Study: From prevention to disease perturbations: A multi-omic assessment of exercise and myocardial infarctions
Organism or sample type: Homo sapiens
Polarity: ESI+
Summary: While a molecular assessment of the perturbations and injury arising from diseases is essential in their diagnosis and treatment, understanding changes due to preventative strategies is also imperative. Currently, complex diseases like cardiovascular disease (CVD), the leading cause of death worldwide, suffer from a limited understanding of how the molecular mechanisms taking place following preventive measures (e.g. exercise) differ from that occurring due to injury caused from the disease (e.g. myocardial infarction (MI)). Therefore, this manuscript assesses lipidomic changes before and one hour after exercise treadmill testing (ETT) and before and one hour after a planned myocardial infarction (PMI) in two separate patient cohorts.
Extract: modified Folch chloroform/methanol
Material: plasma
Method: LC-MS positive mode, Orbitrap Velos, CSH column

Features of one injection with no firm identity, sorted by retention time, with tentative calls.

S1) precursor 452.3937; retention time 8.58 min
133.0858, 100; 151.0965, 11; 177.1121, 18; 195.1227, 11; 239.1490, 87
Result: [M+NH4]+ of C24H50O6; a weak lead is CCCCCCCCCCCCCCOCCOCCOCCOCCOCCO or something close to it. Class: Organooxygen compounds. Estimated probability 0.56.
Structure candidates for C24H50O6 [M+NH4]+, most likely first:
CCCCCCCCCCCCCCOCCOCCOCCOCCOCCO 56%
none of these 44%
Fragment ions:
151.0965 C6H15O4+
195.1227 C8H19O5+
239.1490 C10H23O6+

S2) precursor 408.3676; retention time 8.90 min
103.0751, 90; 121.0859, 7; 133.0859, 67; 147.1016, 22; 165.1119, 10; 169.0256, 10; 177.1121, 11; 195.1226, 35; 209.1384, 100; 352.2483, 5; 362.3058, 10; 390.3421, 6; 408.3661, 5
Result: By mass alone: 147.1016 C7H15O3+, 133.0859 C6H13O3+, 121.0859 C5H13O3+, 103.0751 C5H11O2+. Commonly read as 133.0859 (polyethylene glycol unit), though other structures fit.

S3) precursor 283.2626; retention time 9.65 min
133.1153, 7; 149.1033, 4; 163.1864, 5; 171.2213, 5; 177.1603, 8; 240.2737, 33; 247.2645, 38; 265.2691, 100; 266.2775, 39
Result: Best ion formula, uncertain: C18H35O2+. Some main peaks are unassigned, so the spectrum may be mixed.

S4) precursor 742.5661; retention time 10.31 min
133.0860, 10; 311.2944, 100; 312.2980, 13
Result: [M+NH4]+ of C38H76O12; a weak lead is CCCCCCCCCCCCCCCCCC(=O)OCCOCCOCCOCCOCCOCCOCCOCCOCCOCCO or something close to it. Class: Fatty Acyls. Estimated probability 0.69.
Structure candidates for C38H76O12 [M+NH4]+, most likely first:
CCCCCCCCCCCCCCCCCC(=O)OCCOCCOCCOCCOCCOCCOCCOCCOCCOCCO 69%
none of these 31%
Fragment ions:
133.0860 C6H13O3+
311.2944 C20H39O2+

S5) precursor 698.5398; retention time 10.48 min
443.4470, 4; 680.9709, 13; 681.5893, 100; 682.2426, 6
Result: Reads as inorganic or metal-containing ion. Estimated probability 0.65.

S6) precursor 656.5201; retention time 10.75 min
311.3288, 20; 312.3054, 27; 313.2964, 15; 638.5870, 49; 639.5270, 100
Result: Reads as inorganic or metal-containing ion. Estimated probability 0.80.

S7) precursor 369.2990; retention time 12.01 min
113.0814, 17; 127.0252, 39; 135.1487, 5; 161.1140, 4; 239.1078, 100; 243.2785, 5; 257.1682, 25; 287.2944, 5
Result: Best ion formula, uncertain: C22H41O4+. This scan alone may not settle the call. Some main peaks are unassigned, so the spectrum may be mixed.

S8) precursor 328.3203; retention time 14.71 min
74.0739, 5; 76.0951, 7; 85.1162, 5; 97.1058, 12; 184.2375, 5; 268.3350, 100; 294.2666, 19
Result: Best ion formula, uncertain: C20H42NO2+. Some main peaks are unassigned, so the spectrum may be mixed.

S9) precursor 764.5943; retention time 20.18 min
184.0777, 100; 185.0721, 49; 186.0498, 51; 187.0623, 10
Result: Best ion formula, uncertain: C45H83NO6P+. Some main peaks are unassigned, so the spectrum may be mixed.

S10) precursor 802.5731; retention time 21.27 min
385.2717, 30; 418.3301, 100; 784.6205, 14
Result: Best ion formula, uncertain: C47H81NO7P+. Class: Glycerophospholipids. Estimated probability 0.72.
Fragment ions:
418.3301 C26H44NO3+

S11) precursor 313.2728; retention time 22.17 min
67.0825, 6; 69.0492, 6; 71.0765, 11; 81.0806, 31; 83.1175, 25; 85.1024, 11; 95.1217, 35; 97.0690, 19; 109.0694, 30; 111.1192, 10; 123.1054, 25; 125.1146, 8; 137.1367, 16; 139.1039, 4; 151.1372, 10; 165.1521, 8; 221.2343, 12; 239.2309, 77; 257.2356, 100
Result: The ion is C19H37O3+. This scan alone may not settle the call. Some main peaks are unassigned, so the spectrum may be mixed.

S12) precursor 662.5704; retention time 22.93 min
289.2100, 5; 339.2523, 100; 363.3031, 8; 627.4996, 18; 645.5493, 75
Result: Ion C41H76NO5+, likely [M+NH4]+ of C41H72O5; structure open. Class: Glycerolipids. This scan alone may not settle the call. Estimated probability 0.93.
Fragment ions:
339.2523 C20H35O4+
363.3031 C27H39+

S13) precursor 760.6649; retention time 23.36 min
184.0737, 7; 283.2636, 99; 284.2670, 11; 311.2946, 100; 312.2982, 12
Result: [M+NH4]+ of C44H86O8; probably CCCCCCCCCCCCCCCCCC(=O)OCCOCCOCCOCCOCCOC(=O)CCCCCCCCCCCCCCC or a near isomer. Class: Glycerolipids. Estimated probability 0.78.
Structure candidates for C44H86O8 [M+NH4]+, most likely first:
CCCCCCCCCCCCCCCCCC(=O)OCCOCCOCCOCCOCCOC(=O)CCCCCCCCCCCCCCC 78%
none of these 22%
Fragment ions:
283.2636 C18H35O2+
311.2946 C20H39O2+

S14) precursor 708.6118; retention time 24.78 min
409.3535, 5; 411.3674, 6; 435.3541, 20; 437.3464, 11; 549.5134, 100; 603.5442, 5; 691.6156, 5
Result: Best ion formula, uncertain: C43H82NO6+. Estimated probability 0.73.

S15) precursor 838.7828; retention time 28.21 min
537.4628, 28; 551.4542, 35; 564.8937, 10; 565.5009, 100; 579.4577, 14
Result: Best ion formula, uncertain: C52H104NO6+.
